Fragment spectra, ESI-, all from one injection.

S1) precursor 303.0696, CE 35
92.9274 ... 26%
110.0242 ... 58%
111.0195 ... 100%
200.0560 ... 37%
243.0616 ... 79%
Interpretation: Tentatively Adenosine, Nc1ncnc2c1ncn2C1OC(CO)C(O)C1O (C10H13N5O4, [M+Cl]-). What was isolated is the M+1 isotope of that ion. Estimated probability 0.50. It comes off at 173 s.

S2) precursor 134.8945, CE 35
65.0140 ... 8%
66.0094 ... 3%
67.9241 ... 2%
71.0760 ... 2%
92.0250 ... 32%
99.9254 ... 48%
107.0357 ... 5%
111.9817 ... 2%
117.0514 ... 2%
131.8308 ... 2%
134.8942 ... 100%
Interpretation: Unknown. It comes off at 172 s.

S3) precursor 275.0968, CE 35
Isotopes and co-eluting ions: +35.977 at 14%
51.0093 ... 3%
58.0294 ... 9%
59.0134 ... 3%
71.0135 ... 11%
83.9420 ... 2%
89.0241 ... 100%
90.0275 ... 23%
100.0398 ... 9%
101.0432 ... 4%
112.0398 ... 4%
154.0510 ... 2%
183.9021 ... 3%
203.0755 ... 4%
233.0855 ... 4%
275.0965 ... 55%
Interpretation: C11H16NO7-; most likely C11H17NO7 as [M-H]-. No structure assigned. What was isolated is the M+1 isotope of that ion. Estimated probability 0.92. It comes off at 171 s.

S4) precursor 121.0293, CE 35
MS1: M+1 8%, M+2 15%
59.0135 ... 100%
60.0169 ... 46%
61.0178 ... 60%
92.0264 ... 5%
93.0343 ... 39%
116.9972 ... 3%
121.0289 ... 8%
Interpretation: C7H5O2-; most likely C7H6O2 as [M-H]-. No structure assigned. It comes off at 177 s.

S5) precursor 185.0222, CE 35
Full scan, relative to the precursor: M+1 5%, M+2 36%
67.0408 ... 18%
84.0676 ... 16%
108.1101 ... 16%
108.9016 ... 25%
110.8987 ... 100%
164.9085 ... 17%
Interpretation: Likely inorganic or metal-containing ion. Estimated probability 0.65. It comes off at 173 s.

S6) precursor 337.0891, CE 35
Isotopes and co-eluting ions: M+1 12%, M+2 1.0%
61.9880 ... 100%
89.0240 ... 6% (C3H5O3-)
110.8984 ... 2%
274.0929 ... 13%
Interpretation: Ion formula probably C11H17N2O10-. Estimated probability 0.68. It comes off at 173 s.

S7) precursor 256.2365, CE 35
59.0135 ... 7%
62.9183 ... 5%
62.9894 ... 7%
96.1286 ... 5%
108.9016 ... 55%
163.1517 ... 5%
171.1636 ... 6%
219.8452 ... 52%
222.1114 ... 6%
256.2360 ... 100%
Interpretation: The ion is C16H31O2-. What was isolated is the M+1 isotope of that ion. The spectrum may be mixed. It comes off at 175 s.

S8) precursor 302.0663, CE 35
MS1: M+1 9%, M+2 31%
65.9444 ... 43%
83.0250 ... 45% (C3H3N2O-)
88.0399 ... 100% (C3H6NO2-)
111.0195 ... 56% (C4H3N2O2- (C6H10ClN3O2 lost))
180.1293 ... 38%
293.8581 ... 40%
Interpretation: Tentatively Adenosine, Nc1ncnc2c1ncn2C1OC(CO)C(O)C1O (C10H13N5O4, [M+Cl]-). A better scan would help confirm this. Estimated probability 0.51. It comes off at 177 s.
Ranked candidates for C10H13N5O4 [M+Cl]-: Adenosine, Nc1ncnc2c1ncn2C1OC(CO)C(O)C1O (51%); Nc1nncc2c1ncn2C1OC(CO)C(O)C1O (3%); not listed (46%)

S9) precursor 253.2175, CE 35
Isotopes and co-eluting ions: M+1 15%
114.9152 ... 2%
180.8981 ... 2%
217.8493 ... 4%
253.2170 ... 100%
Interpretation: Ion formula probably C16H29O2-. It comes off at 172 s.

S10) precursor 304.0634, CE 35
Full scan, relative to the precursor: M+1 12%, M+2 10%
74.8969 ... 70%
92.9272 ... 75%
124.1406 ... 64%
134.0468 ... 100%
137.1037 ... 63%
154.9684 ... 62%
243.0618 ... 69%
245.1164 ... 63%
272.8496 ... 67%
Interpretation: Ion formula probably C10H13ClN5O4-. What was isolated is the M+2 isotope of that ion. It comes off at 172 s.

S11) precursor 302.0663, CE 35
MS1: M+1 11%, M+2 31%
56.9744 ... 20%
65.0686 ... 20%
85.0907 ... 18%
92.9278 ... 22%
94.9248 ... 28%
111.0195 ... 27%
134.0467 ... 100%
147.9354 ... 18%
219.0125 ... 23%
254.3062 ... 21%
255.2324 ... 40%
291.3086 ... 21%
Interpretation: Tentatively Adenosine, Nc1ncnc2c1ncn2C1OC(CO)C(O)C1O (C10H13N5O4, [M+Cl]-). Some main peaks are unassigned, so the spectrum may be mixed. It comes off at 172 s.

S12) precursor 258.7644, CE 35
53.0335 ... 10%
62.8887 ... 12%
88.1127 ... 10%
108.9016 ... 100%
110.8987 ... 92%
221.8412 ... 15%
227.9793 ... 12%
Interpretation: Likely inorganic or metal-containing ion. Estimated probability 0.80. It comes off at 173 s.

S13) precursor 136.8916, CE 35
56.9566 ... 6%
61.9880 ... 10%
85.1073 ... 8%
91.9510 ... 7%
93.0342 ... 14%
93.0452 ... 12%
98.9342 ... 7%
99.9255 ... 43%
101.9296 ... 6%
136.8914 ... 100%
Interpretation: No annotation. It comes off at 176 s.

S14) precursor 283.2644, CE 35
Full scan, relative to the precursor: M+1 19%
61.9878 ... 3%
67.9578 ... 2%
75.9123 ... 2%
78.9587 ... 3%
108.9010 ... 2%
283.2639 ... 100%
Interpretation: Ion formula probably C18H35O2-. It comes off at 174 s.

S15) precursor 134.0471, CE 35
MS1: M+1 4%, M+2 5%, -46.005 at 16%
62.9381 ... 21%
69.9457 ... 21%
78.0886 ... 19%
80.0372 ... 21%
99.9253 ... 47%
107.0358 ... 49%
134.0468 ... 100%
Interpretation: Ion formula probably C5H4N5-. May be an in-source fragment. It comes off at 176 s.

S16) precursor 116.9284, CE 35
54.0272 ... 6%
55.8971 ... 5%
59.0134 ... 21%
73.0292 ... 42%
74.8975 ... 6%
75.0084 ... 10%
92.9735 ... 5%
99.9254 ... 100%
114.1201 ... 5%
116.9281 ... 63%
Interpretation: Unassigned. It comes off at 171 s.

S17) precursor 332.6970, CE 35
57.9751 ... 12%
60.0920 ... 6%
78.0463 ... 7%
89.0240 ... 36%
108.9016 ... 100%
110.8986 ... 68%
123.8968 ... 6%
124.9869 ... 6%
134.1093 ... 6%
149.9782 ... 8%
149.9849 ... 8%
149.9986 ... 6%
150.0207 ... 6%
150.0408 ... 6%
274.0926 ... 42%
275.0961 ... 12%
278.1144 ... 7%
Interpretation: Likely inorganic or metal-containing ion. Estimated probability 0.80. It comes off at 173 s.

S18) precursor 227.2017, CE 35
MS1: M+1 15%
53.0653 ... 3%
59.0133 ... 11% (C2H3O2- (C12H24 lost))
92.1141 ... 3%
123.0659 ... 3%
227.2013 ... 100% (precursor)
Interpretation: C14H27O2-; most likely C14H28O2 as [M-H]-. No structure assigned. Estimated probability 0.73. It comes off at 172 s.
Ranked candidates for C14H28O2 [M-H]-: Dodecyl acetate, CCCCCCCCCCCCOC(C)=O (25%); dodecan-6-yl acetate, CCCCCCC(CCCCC)OC(C)=O (4%); 10-methylundecyl acetate, CC(=O)OCCCCCCCCCC(C)C (3%); not listed (68%)

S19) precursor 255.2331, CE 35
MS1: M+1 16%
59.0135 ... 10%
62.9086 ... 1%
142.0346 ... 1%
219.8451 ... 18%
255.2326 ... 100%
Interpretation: Ion formula probably C16H31O2-. It comes off at 174 s.

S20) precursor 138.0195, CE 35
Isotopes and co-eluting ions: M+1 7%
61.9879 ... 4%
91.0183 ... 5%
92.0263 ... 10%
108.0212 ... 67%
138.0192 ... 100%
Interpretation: C6H4NO3-; most likely C6H5NO3 as [M-H]-. No structure assigned. It comes off at 174 s.

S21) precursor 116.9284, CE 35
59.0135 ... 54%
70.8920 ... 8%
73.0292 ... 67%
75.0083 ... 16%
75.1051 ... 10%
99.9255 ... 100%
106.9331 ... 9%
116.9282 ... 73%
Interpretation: No confident match or formula. It comes off at 176 s.

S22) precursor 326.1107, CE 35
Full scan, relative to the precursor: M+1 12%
59.0136 ... 5% (C2H3O2-)
134.0468 ... 100% (C5H4N5- deprotonated adenine)
266.0890 ... 3%
Interpretation: Likely Adenosine, Nc1ncnc2c1ncn2C1OC(CO)C(O)C1O (C10H13N5O4, [M+CH3COO]-). Likely class: Purine nucleosides. Estimated probability 0.72. It comes off at 174 s.
Ranked candidates for C10H13N5O4 [M+CH3COO]-: Adenosine, Nc1ncnc2c1ncn2C1OC(CO)C(O)C1O (72%); not listed (28%)

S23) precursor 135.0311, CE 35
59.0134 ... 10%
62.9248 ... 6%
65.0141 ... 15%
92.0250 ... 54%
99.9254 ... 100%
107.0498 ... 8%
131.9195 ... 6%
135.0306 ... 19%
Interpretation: The ion is C5H3N4O-. A better scan would help confirm this. The spectrum may be mixed. It comes off at 175 s.

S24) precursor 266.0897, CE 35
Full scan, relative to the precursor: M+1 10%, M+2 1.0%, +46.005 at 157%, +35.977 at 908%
107.0357 ... 7% (C4H3N4- (C6H9NO4 lost))
108.9012 ... 21%
108.9360 ... 6%
134.0468 ... 100% (C5H4N5- (C5H8O4 lost))
148.1885 ... 7%
155.8606 ... 7%
194.1576 ... 6%
217.8176 ... 6%
256.7154 ... 7%
Interpretation: [M-H]- of C10H13N5O4; a weak lead is Adenosine, Nc1ncnc2c1ncn2C1OC(CO)C(O)C1O or something close to it. A better scan would help confirm this. Estimated probability 0.61. It comes off at 171 s.
Ranked candidates for C10H13N5O4 [M-H]-: Adenosine, Nc1ncnc2c1ncn2C1OC(CO)C(O)C1O (42%); 2-(hydroxymethyl)-5-(2-imino-1H-purin-9-yl)oxolane-3,4-diol, N=c1nc2c(c[nH]1)ncn2C1OC(CO)C(O)C1O (6%); Nc1nncc2c1ncn2C1OC(CO)C(O)C1O (4%); not listed (48%)

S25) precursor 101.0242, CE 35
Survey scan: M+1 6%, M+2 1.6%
57.0341 ... 14% (C3H5O- (CO2 lost))
59.0135 ... 100% (C2H3O2- (C2H2O lost))
62.9219 ... 7%
62.9239 ... 7%
95.9568 ... 7%
101.0238 ... 12% (precursor)
Interpretation: Ion formula probably C4H5O3-. Estimated probability 0.89. It comes off at 173 s.

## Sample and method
Source: Vibrio cholerae
Mass spectrometer: Thermo Fusion Orbitrap
Sample: material: bacterial cells; method: hilic neg; strain: N16961 background
Dataset: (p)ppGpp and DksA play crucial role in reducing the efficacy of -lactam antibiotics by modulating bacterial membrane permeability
